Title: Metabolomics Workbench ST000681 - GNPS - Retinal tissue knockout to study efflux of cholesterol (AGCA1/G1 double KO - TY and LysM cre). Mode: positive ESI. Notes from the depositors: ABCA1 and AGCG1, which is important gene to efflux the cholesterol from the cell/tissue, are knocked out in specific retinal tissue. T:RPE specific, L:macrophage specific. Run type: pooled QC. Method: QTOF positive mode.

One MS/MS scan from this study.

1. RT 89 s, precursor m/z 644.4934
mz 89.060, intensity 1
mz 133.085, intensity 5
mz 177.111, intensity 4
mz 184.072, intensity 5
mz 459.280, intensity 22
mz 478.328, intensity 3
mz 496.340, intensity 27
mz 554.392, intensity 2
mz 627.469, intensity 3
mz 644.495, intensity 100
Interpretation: C32H70NO11+; most likely C32H66O11 as [M+NH4]+. No structure assigned. Class: Organooxygen compounds. This scan alone may not settle the call.
Ranked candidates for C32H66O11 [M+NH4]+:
  19% CCCCCCCCCCCCOCCOCCOCCOCCOCCOCCOCCOCCOCCOCCO
  3% CCCCCCCCCCC(C)OCCOCCOCCOCCOCCOCCOCCOCCOCCOCCO (in silico)
  3% CC(C)CC(C)CC(CC(C)C)OCCOCCOCCOCCOCCOCCOCCOCCOCCOCCO
  75% other
Assigned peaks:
  89.060: C4H9O2+
  133.085: C6H13O3+
  177.111: C8H17O4+
  184.072: C9H12O4+•
  459.280: C20H43O11+
  627.469: C32H67O11+ (loss of NH3)
  644.495: precursor
